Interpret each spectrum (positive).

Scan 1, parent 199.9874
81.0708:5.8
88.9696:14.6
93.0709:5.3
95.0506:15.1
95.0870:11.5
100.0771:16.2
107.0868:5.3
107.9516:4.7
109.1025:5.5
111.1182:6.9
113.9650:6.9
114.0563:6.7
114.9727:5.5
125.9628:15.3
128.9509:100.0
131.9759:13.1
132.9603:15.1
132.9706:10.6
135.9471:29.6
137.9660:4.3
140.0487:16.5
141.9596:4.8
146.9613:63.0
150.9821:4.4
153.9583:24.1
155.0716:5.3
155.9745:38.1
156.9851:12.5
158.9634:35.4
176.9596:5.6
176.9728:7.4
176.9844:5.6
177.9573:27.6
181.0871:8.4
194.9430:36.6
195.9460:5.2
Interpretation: Reads as inorganic or metal-containing ion. Estimated probability 0.80. RT 8.5 min.

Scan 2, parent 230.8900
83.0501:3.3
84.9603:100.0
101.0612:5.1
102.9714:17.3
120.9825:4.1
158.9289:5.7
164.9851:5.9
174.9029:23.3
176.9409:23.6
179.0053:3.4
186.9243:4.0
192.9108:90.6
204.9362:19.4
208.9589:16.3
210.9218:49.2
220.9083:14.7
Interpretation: Reads as inorganic or metal-containing ion. Estimated probability 0.80. RT 8.5 min.

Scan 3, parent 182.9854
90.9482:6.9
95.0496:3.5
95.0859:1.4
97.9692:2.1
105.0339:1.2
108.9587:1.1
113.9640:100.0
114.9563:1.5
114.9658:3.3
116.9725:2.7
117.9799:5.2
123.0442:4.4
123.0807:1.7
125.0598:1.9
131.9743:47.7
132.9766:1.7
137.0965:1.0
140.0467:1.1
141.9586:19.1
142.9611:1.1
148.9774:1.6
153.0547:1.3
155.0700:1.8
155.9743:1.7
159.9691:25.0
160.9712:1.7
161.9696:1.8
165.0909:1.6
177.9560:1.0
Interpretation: Reads as inorganic or metal-containing ion. Estimated probability 0.80. RT 8.5 min.

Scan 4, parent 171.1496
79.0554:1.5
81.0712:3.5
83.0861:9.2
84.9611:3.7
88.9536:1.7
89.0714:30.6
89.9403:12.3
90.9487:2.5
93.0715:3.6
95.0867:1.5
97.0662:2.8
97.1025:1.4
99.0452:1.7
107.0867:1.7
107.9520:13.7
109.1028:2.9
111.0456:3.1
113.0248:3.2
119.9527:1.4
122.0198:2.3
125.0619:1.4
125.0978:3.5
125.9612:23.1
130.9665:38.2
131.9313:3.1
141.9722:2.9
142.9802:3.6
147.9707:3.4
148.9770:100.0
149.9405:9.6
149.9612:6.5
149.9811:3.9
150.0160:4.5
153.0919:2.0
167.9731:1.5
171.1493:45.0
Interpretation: Tentative composition C9H19N2O+. This spectrum alone may not be enough to confirm it. Much of the strong signal is not assigned to this ion. RT 8.5 min.

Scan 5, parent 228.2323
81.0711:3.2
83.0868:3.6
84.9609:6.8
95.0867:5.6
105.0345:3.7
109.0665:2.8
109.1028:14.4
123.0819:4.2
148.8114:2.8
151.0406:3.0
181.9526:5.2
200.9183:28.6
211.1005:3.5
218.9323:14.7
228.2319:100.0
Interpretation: Reads as inorganic or metal-containing ion. This scan alone may not settle the call. Estimated probability 0.78. RT 8.5 min.

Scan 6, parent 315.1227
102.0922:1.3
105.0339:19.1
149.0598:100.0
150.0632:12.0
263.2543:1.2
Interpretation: Likely Diethylene glycol dibenzoate, O=C(OCCOCCOC(=O)c1ccccc1)c1ccccc1 or a close isomer (C18H18O5, [M+H]+). Estimated probability 0.89. RT 8.5 min.
Annotated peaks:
  105.0339 C7H5O+
  149.0598 C9H9O2+ (C9H10O3 lost)
Chance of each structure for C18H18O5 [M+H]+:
  Diethylene glycol dibenzoate, O=C(OCCOCCOC(=O)c1ccccc1)c1ccccc1: 0.45
  not listed: 0.55

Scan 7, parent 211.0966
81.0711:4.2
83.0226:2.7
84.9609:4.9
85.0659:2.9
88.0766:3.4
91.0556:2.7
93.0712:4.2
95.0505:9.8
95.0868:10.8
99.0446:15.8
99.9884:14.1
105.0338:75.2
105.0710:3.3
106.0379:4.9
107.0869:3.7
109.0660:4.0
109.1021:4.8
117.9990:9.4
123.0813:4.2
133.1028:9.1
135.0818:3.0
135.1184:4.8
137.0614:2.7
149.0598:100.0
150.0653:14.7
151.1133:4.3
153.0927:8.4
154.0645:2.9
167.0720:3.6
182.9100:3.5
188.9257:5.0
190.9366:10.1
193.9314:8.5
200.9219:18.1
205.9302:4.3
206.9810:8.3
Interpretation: [M+H]+ of C11H14O4; best candidate, uncertain: 2-(2-Hydroxyethoxy)ethyl benzoate, O=C(OCCOCCO)c1ccccc1. Class: Benzene and substituted derivatives. Estimated probability 0.66. RT 8.5 min.
Annotated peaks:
  99.0446 C5H7O2+ (C6H8O2 lost)
  105.0338 C7H5O+ (C4H10O3 lost)
  109.1021 C8H13+ (C3H2O4 lost)
  149.0598 C9H9O2+ (C2H6O2 lost)
Chance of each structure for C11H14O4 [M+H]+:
  2-(2-Hydroxyethoxy)ethyl benzoate, O=C(OCCOCCO)c1ccccc1: 0.66
  not listed: 0.34

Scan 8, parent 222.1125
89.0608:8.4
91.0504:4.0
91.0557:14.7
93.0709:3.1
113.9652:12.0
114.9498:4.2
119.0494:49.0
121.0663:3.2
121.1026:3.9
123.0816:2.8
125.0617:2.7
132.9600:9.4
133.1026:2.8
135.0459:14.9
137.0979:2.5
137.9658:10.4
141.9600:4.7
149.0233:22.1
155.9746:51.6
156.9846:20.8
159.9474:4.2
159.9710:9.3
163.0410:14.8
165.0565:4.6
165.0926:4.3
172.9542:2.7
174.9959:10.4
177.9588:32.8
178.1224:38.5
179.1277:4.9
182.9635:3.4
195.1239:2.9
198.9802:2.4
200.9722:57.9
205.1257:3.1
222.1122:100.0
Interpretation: Tentative composition C12H16NO3+. This scan alone may not settle the call. Much of the strong signal is not assigned to this ion. RT 8.5 min.

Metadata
Species: Homo sapiens
Mass spectrometer: Q Exactive
Preparation in this study: Skin swabs extracted and analysed by untargeted LC-MS/MS on a Q Exactive.
Run details: material: skin swab
Project: MS Person Group 2
